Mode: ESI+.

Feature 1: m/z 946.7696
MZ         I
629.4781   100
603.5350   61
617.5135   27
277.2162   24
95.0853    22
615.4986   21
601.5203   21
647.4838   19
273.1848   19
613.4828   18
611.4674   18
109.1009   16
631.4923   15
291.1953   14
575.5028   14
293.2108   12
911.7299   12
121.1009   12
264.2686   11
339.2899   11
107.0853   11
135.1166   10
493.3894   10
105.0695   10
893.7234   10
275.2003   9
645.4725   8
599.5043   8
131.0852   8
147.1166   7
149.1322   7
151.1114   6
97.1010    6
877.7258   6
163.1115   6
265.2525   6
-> Neutral losses: H2O + NH3 to 911.7299. Fragments: 629.4781 C39H65O6+, 617.5135 C39H69O5+, 615.4986 C39H67O5+, 603.5350 C39H71O4+, 277.2162 C18H29O2+, 95.0853 C7H11+. Ion formula probably C57H104NO9+. Elutes at 532 s. Energy setting: 35.

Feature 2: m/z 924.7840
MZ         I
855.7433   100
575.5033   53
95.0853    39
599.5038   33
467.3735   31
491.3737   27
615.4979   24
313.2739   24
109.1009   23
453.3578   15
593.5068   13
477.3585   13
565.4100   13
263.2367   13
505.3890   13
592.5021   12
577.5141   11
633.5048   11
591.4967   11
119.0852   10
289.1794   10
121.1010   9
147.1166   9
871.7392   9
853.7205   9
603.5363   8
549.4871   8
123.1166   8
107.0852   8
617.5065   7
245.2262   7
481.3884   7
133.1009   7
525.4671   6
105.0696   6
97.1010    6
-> Low-mass fragments fit 147.1166 C11H15+, 121.1010 C9H13+, 119.0852 C9H11+, 109.1009 C8H13+, 95.0853 C7H11+. No confident formula. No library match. Elutes at 533 s. Energy setting: 35.

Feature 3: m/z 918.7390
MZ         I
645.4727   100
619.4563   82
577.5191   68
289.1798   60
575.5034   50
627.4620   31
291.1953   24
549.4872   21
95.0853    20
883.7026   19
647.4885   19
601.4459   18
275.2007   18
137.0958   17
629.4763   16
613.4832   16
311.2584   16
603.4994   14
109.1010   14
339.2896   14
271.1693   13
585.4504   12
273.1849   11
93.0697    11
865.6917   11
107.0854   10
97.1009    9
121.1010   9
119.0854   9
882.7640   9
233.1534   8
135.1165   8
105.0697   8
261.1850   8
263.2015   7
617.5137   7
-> Neutral losses: H2O + NH3 to 883.7026. Fragment formulas: 645.4727 C39H65O7+, 619.4563 C37H63O7+, 577.5191 C37H69O4+, 575.5034 C37H67O4+, 291.1953 C18H27O3+, 289.1798 C18H25O3+. Ion formula probably C55H100NO9+. Elutes at 533 s. Energy setting: 35.

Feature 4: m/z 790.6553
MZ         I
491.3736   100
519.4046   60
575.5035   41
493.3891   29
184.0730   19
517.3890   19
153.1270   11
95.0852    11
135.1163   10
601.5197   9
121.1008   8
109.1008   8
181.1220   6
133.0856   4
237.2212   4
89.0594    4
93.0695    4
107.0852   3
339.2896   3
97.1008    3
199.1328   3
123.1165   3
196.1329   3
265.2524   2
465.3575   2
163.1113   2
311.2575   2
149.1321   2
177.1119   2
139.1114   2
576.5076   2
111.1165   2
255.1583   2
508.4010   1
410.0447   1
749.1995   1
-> Ion formula probably C48H88NO7+. Elutes at 533 s. Energy setting: 35.

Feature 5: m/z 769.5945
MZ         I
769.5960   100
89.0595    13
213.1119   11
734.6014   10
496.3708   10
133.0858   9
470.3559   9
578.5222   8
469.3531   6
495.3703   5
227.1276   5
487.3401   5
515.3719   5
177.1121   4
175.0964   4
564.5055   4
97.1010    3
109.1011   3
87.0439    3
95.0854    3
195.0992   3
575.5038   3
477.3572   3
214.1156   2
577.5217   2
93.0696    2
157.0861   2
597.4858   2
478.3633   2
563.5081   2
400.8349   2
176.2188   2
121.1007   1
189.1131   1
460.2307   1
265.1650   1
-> Ion formula probably C46H82NaO7+. The spectrum may be mixed. Elutes at 533 s. Energy setting: 35.

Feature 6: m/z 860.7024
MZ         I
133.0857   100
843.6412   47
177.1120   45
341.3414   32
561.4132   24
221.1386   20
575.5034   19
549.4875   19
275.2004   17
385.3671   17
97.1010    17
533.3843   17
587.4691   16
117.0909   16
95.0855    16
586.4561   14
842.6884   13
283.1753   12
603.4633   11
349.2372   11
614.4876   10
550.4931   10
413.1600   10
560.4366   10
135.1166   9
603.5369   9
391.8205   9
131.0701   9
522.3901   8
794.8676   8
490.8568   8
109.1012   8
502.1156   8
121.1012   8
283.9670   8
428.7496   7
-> Low-mass fragments fit 135.1166 C10H15+, 131.0701 C6H11O3+, 117.0909 C6H13O2+, 97.1010 C7H13+, 95.0855 C7H11+. No confident formula. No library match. The spectrum may be mixed. Elutes at 534 s. Energy setting: 35.

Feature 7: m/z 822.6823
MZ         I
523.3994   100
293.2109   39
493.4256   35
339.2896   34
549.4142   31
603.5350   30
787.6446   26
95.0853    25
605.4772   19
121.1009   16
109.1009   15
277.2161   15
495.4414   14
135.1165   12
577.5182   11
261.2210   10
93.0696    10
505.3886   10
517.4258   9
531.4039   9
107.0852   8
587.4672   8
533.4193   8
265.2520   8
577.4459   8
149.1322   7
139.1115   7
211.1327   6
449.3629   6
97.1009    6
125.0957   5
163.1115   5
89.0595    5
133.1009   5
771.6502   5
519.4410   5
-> Neutral losses: H2O + NH3 to 787.6446. Ion formula probably C49H92NO8+. Elutes at 534 s. Energy setting: 35.

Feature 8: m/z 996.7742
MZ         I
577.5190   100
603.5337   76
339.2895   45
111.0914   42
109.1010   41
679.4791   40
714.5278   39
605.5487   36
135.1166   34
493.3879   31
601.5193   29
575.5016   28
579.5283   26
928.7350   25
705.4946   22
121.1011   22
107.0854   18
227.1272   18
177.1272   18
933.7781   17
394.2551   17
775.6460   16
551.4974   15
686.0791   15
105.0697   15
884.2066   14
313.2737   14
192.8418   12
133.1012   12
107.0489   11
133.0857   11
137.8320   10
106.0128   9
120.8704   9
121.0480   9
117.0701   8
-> Low-mass fragments fit 135.1166 C10H15+, 121.1011 C9H13+, 111.0914 C6H11N2+, 109.1010 C8H13+, 107.0854 C8H11+. No confident formula. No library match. Elutes at 534 s. Energy setting: 35.

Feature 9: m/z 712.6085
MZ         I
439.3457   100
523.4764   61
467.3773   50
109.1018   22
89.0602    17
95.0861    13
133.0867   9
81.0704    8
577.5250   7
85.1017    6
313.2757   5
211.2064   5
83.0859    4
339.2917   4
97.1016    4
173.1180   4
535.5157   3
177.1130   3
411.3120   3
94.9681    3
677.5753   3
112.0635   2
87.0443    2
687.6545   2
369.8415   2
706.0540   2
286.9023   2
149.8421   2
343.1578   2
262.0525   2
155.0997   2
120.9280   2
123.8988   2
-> Ion formula C42H82NO7+; adduct and structure open. The spectrum may be mixed. Elutes at 535 s. Energy setting: 35.

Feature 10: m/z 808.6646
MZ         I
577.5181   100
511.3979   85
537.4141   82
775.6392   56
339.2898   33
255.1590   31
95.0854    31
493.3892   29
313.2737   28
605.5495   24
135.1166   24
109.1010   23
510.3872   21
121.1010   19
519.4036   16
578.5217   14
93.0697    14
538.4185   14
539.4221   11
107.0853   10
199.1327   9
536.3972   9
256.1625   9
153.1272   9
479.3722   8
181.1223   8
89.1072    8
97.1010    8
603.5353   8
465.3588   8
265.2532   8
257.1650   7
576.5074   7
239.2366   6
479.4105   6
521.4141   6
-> Ion formula probably C48H90NO8+. Elutes at 535 s. Energy setting: 35.

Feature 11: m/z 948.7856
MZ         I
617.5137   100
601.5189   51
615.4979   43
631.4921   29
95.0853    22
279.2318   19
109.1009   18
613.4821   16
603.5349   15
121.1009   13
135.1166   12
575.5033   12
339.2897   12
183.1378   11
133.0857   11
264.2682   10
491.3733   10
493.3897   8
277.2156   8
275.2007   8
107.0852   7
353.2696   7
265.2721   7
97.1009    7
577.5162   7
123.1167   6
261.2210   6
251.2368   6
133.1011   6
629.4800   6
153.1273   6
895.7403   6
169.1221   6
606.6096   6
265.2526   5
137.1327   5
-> Ion formula probably C57H106NO9+. Another ion of the same compound would help confirm this. Estimated probability 0.53. Elutes at 535 s. Energy setting: 35.

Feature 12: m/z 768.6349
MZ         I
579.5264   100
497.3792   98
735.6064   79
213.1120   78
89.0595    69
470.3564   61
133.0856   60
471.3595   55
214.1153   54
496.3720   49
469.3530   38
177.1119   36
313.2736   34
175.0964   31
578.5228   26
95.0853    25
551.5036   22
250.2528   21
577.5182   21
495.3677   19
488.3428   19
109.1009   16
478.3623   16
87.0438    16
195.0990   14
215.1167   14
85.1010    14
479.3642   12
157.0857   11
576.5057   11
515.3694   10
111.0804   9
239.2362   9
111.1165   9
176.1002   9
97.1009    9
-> Fragments: 469.3530 C27H49O6+, 213.1120 C11H17O4+. Ion formula probably C45H86NO8+. Elutes at 535 s. Energy setting: 35.

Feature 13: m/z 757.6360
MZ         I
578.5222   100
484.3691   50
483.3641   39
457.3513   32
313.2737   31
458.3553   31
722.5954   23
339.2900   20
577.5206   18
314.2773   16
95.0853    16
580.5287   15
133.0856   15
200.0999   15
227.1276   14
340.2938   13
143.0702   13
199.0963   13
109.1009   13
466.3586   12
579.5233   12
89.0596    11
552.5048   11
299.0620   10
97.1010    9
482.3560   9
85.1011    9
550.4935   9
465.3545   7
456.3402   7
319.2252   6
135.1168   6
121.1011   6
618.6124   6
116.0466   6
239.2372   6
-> Reads as siloxane background ion. A better scan would help confirm this. Estimated probability 0.93. Elutes at 536 s. Energy setting: 35.

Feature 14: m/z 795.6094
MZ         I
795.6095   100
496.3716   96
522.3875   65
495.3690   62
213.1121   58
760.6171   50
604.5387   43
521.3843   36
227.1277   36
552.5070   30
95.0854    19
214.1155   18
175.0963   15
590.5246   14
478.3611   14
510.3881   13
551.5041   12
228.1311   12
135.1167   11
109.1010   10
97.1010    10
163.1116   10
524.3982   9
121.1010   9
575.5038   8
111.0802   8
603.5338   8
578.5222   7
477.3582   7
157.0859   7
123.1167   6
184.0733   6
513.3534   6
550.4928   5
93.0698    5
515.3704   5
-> Ion formula probably C48H84NaO7+. The spectrum may be mixed. Elutes at 536 s. Energy setting: 35.

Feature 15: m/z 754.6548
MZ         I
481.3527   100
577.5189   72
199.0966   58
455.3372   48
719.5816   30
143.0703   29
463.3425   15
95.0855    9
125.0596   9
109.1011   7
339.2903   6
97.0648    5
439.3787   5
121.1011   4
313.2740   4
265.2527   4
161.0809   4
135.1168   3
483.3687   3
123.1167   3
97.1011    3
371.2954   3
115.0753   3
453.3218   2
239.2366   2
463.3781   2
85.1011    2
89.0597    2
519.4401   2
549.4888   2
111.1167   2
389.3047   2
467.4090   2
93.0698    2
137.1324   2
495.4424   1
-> Ion formula probably C45H88NO7+. Estimated probability 0.58. The spectrum may be mixed. Elutes at 536 s. Energy setting: 35.

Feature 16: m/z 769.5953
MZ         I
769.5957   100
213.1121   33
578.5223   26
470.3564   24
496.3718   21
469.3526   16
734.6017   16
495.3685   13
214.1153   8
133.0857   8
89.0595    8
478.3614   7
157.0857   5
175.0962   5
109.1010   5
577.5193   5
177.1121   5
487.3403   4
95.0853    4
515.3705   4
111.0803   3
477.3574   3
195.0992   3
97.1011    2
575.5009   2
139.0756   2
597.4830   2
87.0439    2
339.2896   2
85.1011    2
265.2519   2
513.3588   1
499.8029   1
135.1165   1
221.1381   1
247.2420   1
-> Ion formula probably C46H82NaO7+. The spectrum may be mixed. Elutes at 537 s. Energy setting: 35.

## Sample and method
Organism: Homo sapiens
Instrument: Obitrap ID-X Tribrid
Study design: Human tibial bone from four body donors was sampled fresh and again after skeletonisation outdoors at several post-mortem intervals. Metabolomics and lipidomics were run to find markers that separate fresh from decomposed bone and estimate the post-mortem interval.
Clinical group: deceased body donor
Time: 2-10 days (fresh, pre-placement)
Decomposition stage: Fresh
Material: tibial bone
Method: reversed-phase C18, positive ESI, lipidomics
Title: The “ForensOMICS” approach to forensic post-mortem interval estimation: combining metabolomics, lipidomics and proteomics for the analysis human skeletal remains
